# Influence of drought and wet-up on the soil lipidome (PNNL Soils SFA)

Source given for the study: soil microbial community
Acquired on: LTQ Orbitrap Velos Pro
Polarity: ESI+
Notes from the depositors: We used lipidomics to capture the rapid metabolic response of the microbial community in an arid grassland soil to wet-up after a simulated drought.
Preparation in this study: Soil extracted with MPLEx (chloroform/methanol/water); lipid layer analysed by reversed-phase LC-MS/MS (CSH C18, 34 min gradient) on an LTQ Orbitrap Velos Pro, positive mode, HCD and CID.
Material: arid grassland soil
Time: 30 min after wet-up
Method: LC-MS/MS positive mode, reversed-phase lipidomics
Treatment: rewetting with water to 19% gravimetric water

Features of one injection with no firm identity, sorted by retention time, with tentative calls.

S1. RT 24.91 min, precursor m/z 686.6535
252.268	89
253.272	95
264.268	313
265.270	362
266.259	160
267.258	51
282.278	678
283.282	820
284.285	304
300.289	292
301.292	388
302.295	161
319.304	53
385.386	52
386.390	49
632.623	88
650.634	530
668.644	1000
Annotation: The ion is C42H86NO5+. What was isolated is the M+2 isotope of that ion.

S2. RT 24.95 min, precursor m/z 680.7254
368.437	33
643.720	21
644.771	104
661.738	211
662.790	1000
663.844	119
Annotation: Likely inorganic or metal-containing ion.

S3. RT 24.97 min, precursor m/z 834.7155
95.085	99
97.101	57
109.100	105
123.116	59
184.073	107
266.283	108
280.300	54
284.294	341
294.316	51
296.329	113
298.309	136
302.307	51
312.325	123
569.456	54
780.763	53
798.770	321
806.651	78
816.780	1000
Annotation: Fragments with one fitting formula: 123.116 C9H15+, 109.100 C8H13+, 97.101 C7H13+, 95.085 C7H11+. No formula scored well. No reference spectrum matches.

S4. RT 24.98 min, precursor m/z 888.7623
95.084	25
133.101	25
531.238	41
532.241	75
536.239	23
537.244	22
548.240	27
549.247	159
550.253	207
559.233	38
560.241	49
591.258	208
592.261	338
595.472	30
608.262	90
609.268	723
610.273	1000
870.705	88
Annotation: Ion formula probably C55H102NO7+. Much of the strong signal is not assigned to this ion.

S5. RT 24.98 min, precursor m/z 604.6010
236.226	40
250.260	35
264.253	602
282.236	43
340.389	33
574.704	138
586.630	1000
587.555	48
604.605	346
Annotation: The ion is C40H78NO2+. A better scan would help confirm this. Much of the strong signal is not assigned to this ion.

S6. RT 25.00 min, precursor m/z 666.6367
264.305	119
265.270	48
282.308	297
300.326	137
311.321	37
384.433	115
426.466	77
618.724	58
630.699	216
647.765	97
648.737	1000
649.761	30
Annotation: Ion formula probably C42H84NO4+. Much of the strong signal is not assigned to this ion.

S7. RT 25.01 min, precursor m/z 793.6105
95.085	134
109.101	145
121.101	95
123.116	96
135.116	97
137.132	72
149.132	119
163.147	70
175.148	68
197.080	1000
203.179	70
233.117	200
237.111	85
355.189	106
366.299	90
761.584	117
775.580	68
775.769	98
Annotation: Precursor loses CH4O to 761.584. Fragments with one fitting formula: 163.147 C12H19+, 149.132 C11H17+, 137.132 C10H17+, 135.116 C10H15+, 123.116 C9H15+, 121.101 C9H13+, 109.101 C8H13+, 95.085 C7H11+. No formula scored well. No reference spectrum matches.

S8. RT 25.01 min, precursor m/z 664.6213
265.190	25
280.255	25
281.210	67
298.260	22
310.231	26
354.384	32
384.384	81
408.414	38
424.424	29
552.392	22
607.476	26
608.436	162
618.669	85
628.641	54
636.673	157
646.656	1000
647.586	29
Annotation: The ion is C42H82NO4+. A better scan would help confirm this. Much of the strong signal is not assigned to this ion.

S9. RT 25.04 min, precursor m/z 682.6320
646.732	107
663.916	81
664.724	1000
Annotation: Ion formula probably C42H84NO5+. Much of the strong signal is not assigned to this ion.

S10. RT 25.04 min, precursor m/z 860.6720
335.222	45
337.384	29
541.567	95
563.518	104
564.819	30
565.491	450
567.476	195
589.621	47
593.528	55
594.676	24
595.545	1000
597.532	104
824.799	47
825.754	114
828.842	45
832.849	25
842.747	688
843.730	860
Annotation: Ion formula probably C55H90NO6+.

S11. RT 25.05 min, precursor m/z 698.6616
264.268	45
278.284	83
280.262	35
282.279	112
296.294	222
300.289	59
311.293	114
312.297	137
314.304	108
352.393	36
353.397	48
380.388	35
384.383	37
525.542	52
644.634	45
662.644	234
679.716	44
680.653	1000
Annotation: Tentatively the lipid Cer 43:0;O4 (C43H87NO5, [M+H]+).
Fragment ions: m/z 680.653 C43H86NO4+ (loss of H2O) | m/z 662.644 C43H84NO3+ (loss of 2 H2O) | m/z 314.304 C19H40NO2+ | m/z 311.293 C20H39O2+ | m/z 300.289 C18H38NO2+ | m/z 296.294 C19H38NO+ | m/z 282.279 C18H36NO+ | m/z 278.284 C19H36N+ | m/z 264.268 C18H34N+

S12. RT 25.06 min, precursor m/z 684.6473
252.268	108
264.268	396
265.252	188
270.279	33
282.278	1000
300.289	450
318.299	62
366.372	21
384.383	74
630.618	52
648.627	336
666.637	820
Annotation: Tentatively the lipid Cer 42:0;O4 (C42H85NO5, [M+H]+).
Fragment ions: m/z 666.637 C42H84NO4+ (loss of H2O) | m/z 648.627 C42H82NO3+ (loss of 2 H2O) | m/z 630.618 C42H80NO2+ (loss of 3 H2O) | m/z 384.383 C24H50NO2+ | m/z 318.299 C18H40NO3+ | m/z 300.289 C18H38NO2+ | m/z 282.278 C18H36NO+ | m/z 265.252 C18H33O+ | m/z 264.268 C18H34N+ | m/z 252.268 C17H34N+

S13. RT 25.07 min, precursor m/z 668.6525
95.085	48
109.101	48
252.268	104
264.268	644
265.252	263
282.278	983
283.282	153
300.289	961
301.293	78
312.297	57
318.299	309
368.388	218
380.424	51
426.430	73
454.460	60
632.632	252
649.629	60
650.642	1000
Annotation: Likely the lipid Cer 42:0;O3 (C42H85NO4, [M+H]+).
Fragment ions: m/z 650.642 C42H84NO3+ (loss of H2O) | m/z 632.632 C42H82NO2+ (loss of 2 H2O) | m/z 454.460 C29H60NO2+ | m/z 426.430 C27H56NO2+ | m/z 380.424 C26H54N+ | m/z 368.388 C24H50NO+ | m/z 318.299 C18H40NO3+ | m/z 300.289 C18H38NO2+ | m/z 282.278 C18H36NO+ | m/z 265.252 C18H33O+ | m/z 264.268 C18H34N+ | m/z 252.268 C17H34N+ | m/z 109.101 C8H13+ | m/z 95.085 C7H11+

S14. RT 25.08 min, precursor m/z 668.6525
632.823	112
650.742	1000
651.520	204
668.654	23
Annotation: The ion is C42H86NO4+. A better scan would help confirm this. Much of the strong signal is not assigned to this ion.

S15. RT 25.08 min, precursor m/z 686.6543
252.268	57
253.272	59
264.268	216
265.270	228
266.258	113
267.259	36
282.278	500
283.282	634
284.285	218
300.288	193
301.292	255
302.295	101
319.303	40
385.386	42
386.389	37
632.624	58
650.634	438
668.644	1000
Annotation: Ion formula probably C42H86NO5+. What was isolated is the M+2 isotope of that ion.

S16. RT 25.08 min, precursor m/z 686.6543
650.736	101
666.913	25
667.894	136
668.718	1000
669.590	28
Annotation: The ion is C42H86NO5+. What was isolated is the M+2 isotope of that ion.

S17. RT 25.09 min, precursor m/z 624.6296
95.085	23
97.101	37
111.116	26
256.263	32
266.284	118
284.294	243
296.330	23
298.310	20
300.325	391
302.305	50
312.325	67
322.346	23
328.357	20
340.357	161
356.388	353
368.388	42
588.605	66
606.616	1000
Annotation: Likely inorganic or metal-containing ion. A better scan would help confirm this.

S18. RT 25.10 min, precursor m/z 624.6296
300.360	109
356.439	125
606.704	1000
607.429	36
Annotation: Likely inorganic or metal-containing ion.

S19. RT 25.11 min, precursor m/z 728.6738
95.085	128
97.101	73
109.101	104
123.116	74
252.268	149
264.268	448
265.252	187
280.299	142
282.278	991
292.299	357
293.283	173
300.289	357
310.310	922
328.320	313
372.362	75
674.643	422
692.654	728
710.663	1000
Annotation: Tentatively the lipid Cer 44:0;O5 (C44H89NO6, [M+H]+).
Fragment ions: m/z 710.663 C44H88NO5+ (loss of H2O) | m/z 692.654 C44H86NO4+ (loss of 2 H2O) | m/z 674.643 C44H84NO3+ (loss of 3 H2O) | m/z 372.362 C26H46N+ | m/z 328.320 C20H42NO2+ | m/z 310.310 C20H40NO+ | m/z 300.289 C18H38NO2+ | m/z 293.283 C20H37O+ | m/z 292.299 C20H38N+ | m/z 282.278 C18H36NO+ | m/z 280.299 C19H38N+ | m/z 265.252 C18H33O+ | m/z 264.268 C18H34N+ | m/z 252.268 C17H34N+ | m/z 123.116 C9H15+ | m/z 109.101 C8H13+ | m/z 97.101 C7H13+ | m/z 95.085 C7H11+

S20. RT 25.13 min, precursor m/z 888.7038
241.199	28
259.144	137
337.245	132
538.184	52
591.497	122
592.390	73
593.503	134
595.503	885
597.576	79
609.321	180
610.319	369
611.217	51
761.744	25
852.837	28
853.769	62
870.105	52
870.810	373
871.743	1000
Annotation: Ion formula probably C57H94NO6+. Much of the strong signal is not assigned to this ion.

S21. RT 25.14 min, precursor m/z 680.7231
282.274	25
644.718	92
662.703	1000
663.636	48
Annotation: Likely inorganic or metal-containing ion.

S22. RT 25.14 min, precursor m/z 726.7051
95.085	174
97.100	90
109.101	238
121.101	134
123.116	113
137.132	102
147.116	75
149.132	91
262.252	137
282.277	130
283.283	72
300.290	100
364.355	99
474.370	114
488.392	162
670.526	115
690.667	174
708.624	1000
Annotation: Fragments with one fitting formula: 149.132 C11H17+, 147.116 C11H15+, 137.132 C10H17+, 123.116 C9H15+, 121.101 C9H13+, 109.101 C8H13+, 97.100 C7H13+, 95.085 C7H11+. No formula scored well. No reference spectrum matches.

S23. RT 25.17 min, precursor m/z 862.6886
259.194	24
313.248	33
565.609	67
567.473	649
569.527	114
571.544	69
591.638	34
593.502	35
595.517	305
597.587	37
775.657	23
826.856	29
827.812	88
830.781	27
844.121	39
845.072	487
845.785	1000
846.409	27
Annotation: Ion formula probably C55H92NO6+. Much of the strong signal is not assigned to this ion.

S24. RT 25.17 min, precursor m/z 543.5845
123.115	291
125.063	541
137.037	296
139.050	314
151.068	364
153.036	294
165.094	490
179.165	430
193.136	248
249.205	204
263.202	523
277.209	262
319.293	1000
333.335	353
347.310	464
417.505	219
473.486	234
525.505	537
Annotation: Ion formula probably C39H75+. A better scan would help confirm this. Much of the strong signal is not assigned to this ion.

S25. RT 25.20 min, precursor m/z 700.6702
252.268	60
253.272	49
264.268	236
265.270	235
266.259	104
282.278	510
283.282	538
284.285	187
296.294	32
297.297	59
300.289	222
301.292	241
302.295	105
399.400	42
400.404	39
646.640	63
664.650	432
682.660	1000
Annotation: Ion formula probably C43H88NO5+. What was isolated is the M+2 isotope of that ion.
